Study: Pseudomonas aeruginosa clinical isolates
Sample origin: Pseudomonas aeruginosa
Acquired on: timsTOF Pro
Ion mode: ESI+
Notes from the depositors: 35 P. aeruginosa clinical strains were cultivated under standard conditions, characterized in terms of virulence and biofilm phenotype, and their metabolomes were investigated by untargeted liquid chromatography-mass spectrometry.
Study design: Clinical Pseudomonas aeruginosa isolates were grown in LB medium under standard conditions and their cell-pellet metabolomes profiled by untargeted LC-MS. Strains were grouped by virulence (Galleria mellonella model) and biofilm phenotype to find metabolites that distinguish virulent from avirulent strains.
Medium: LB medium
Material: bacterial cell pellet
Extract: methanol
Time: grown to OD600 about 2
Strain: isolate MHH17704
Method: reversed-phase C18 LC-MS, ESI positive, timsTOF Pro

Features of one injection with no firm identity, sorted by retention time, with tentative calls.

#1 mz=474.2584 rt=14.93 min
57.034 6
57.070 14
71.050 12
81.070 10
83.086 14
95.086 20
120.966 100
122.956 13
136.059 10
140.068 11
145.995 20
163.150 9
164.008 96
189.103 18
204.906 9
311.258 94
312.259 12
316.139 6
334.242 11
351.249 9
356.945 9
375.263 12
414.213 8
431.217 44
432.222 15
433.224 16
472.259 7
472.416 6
Composition C21H42NNaO7P+; not identified further. Confidence 1.00.
Annotated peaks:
  57.034: C3H5O+
  57.070: C4H9+
  71.050: C4H7O+
  81.070: C6H9+
  83.086: C6H11+
  95.086: C7H11+
  140.068: C5H11NNaO2+
  164.008: C2H8NNaO4P+
  311.258: C19H35O3+ (loss of C2H7NNaO4P)
  375.263: C18H41NaO4P+ (loss of C3HNO3)
  431.217: C19H37NaO7P+ (loss of C2H5N)

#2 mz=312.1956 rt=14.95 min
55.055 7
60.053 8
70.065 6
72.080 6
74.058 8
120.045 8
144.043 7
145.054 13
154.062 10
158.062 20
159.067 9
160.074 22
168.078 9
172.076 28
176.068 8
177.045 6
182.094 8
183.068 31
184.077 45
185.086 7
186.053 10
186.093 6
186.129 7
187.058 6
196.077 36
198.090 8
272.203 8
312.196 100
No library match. No formula scored well. Small ions: 70.065 C4H8N+.

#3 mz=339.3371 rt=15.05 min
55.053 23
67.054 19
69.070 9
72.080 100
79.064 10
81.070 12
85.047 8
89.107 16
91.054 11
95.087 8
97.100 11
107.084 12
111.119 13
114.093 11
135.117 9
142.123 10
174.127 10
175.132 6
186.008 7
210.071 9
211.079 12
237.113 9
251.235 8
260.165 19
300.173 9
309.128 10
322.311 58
A weak lead: FA 17:1 amide of putrescine, C21H42N2O, [M+H]+. Confidence 0.75.
Annotated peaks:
  67.054: C5H7+
  69.070: C5H9+
  72.080: C4H10N+
  81.070: C6H9+
  89.107: C4H13N2+
  91.054: C7H7+
  135.117: C10H15+
  142.123: C8H16NO+ (loss of C13H27N)
  322.311: C21H40NO+ (loss of NH3)

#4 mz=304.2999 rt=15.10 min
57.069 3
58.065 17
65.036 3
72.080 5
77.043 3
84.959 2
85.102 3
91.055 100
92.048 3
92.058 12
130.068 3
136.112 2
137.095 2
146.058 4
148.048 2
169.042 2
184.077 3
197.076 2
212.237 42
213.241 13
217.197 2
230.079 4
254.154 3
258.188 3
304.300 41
Benzododecinium, CCCCCCCCCCCC[N+](C)(C)Cc1ccccc1 or a close isomer (C21H38N, [M]+). Likely class: Benzene and substituted derivatives. This scan alone may not settle the call. Confidence 0.90.
Structure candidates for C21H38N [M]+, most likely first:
  Benzododecinium, CCCCCCCCCCCC[N+](C)(C)Cc1ccccc1, p=0.90
  not listed, p=0.10
Annotated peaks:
  58.065: C3H8N+
  91.055: C7H7+
  212.237: C14H30N+ (loss of C7H8)
  304.300: C21H38N+ precursor

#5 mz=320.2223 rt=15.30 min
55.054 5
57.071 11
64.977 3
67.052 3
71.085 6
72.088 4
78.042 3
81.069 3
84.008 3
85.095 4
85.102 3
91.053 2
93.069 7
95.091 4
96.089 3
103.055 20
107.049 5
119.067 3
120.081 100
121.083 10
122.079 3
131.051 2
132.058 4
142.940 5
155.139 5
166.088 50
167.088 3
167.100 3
Likely Phe-C10:0, CCCCCCCCCC(=O)NC(Cc1ccccc1)C(=O)O (C19H29NO3, [M+H]+). Likely class: Carboxylic acids and derivatives. Confidence 0.74.
Structure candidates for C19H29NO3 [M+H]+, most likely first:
  Phe-C10:0, CCCCCCCCCC(=O)NC(Cc1ccccc1)C(=O)O, p=0.74
  not listed, p=0.26
Annotated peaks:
  55.054: C4H7+
  57.071: C4H9+
  71.085: C5H11+
  93.069: C7H9+
  103.055: C8H7+
  107.049: C7H7O+
  120.081: C8H10N+ phenylalanine immonium

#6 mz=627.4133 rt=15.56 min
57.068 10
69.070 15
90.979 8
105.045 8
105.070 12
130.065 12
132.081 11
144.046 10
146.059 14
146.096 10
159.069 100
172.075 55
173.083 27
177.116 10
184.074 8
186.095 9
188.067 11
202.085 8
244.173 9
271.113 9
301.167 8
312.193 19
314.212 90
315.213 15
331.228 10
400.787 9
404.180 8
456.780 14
The ion at 314.212 would be the monomer if this is a proton-bound dimer. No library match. No formula scored well. Small ions: 132.081 C9H10N+, 105.070 C8H9+, 105.045 C6H5N2+, 69.070 C5H9+.

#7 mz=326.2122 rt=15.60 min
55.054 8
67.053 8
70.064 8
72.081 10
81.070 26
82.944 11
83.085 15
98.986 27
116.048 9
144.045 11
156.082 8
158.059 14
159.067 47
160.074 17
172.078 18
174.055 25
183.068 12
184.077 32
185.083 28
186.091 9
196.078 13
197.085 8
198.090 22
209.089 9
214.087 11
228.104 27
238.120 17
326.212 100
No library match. No formula scored well. Small ions: 83.085 C6H11+, 81.070 C6H9+, 72.081 C4H10N+, 55.054 C4H7+.

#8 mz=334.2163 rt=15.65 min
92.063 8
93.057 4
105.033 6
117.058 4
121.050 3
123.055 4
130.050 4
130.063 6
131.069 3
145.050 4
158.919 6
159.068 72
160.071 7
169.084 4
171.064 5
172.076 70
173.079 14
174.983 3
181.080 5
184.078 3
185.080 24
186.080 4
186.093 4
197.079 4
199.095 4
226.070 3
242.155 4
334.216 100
Best ion formula, uncertain: C23H28NO+. Confidence 0.58.
Annotated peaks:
  92.063: C7H8+•
  105.033: C7H5O+
  159.068: C10H9NO+•
  172.076: C11H10NO+ (loss of C12H18)
  242.155: C16H20NO+ (loss of C7H8)
  334.216: C23H28NO+ precursor

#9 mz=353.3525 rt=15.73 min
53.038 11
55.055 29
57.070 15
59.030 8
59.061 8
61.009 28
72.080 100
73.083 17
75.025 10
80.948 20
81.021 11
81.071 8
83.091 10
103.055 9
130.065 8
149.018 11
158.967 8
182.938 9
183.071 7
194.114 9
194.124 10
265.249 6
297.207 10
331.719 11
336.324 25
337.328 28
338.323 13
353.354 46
Likely formula C22H44N2O ([M+H]+, ion C22H45N2O+).

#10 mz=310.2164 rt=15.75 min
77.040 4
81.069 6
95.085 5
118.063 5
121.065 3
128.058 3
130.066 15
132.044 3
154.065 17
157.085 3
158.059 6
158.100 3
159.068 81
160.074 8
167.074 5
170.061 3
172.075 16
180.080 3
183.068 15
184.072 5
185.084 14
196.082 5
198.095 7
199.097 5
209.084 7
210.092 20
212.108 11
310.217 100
Likely formula C21H27NO ([M+H]+, ion C21H28NO+). Likely class: Quinolines and derivatives. Confidence 0.81.
Annotated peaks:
  77.040: C6H5+
  81.069: C6H9+
  95.085: C7H11+
  130.066: C9H8N+ (loss of C12H20O)
  154.065: C11H8N+ (loss of C10H20O)
  159.068: C10H9NO+•
  170.061: C11H8NO+ (loss of C10H20)
  172.075: C11H10NO+ (loss of C10H18)
  180.080: C13H10N+ (loss of C8H18O)
  183.068: C12H9NO+•
  185.084: C12H11NO+•
  210.092: C14H12NO+ (loss of C7H16)
  212.108: C14H14NO+ (loss of C7H14)
  310.217: C21H28NO+ precursor

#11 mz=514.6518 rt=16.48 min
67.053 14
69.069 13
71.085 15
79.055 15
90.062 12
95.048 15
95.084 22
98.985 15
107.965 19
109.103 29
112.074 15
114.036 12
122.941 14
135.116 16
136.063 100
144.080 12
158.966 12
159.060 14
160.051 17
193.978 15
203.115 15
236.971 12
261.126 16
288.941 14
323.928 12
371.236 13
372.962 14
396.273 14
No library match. No formula scored well. Small ions: 79.055 C6H7+, 71.085 C5H11+.

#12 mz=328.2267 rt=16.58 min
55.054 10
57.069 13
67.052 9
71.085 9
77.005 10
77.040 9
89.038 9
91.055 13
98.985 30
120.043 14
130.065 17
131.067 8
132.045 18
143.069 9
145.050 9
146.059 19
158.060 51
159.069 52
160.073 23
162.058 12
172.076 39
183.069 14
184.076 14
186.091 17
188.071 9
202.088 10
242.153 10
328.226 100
Likely formula C21H29NO2 ([M+H]+, ion C21H30NO2+).

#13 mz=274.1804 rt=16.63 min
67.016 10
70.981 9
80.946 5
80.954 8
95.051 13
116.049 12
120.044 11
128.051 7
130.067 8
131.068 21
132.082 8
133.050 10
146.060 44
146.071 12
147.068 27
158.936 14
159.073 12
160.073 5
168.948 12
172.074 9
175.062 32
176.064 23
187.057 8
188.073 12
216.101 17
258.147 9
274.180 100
Likely formula C17H23NO2 ([M+H]+, ion C17H24NO2+).

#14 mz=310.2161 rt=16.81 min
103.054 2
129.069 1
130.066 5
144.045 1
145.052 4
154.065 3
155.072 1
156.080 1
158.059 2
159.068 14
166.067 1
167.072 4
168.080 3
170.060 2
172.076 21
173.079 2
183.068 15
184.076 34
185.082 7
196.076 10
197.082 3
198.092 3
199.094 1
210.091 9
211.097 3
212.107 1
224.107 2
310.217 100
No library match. Formula candidates: C21H28NO+, score 0.89. Top candidate: [M+H]+ of C21H27NO. If C21H28NO+: peaks explained: 224.107 C15H14NO+, 210.091 C14H12NO+, 198.092 C13H12NO+, 196.076 C13H10NO+, 184.076 C12H10NO+, 172.076 C11H10NO+, 170.060 C11H8NO+, 156.080 C11H10N+, 154.065 C11H8N+, 144.045 C9H6NO+, 130.066 C9H8N+, 103.054 C8H7+.

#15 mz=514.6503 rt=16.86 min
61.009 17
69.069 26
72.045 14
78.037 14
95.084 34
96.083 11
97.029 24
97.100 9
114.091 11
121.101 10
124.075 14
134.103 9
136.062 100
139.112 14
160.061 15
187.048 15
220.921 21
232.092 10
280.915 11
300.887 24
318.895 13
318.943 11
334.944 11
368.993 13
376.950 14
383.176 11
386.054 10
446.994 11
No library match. No formula scored well. Small ions: 160.061 C6H10NO4+, 139.112 C9H15O+, 136.062 C5H6N5+, 121.101 C9H13+, 114.091 C6H12NO+, 97.029 C5H5O2+, 72.045 C3H6NO+, 69.069 C5H9+. Commonly read as 136.062 (protonated adenine), though other structures fit.

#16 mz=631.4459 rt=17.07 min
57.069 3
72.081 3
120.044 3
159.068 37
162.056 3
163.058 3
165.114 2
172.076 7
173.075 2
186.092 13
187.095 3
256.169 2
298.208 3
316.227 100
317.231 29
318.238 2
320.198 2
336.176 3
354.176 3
Likely formula C20H29NO2 ([2M+H]+, ion C40H59N2O4+). Another ion of the same compound would help confirm this. Confidence 0.72.
Annotated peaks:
  159.068: C10H9NO+•
  172.076: C11H10NO+
  186.092: C12H12NO+
  316.227: C20H30NO2+

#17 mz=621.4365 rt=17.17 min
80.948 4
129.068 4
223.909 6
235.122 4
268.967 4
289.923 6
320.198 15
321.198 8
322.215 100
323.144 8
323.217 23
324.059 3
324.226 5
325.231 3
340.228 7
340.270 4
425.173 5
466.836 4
Best ion formula, uncertain: C40H58N2NaO2+. Another ion of the same compound would help confirm this. Confidence 0.89.
Annotated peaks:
  320.198: C20H27NNaO+
  322.215: C20H29NNaO+
  323.144: C24H19O+
  340.228: C22H30NO2+

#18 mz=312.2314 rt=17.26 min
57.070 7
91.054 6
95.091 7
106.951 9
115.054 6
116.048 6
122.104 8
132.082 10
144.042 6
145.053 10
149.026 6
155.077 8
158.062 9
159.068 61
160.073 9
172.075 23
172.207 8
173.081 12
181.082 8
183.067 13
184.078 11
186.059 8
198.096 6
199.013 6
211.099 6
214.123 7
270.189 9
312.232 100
Best ion formula, uncertain: C21H30NO+. This scan alone may not settle the call.

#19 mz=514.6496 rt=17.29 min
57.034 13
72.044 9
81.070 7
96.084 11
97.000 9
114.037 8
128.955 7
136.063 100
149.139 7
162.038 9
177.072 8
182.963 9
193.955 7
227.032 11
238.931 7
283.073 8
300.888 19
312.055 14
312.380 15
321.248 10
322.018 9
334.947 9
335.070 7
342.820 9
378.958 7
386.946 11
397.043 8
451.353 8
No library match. No formula scored well. Small ions: 81.070 C6H9+, 72.044 C3H6NO+, 57.034 C3H5O+.
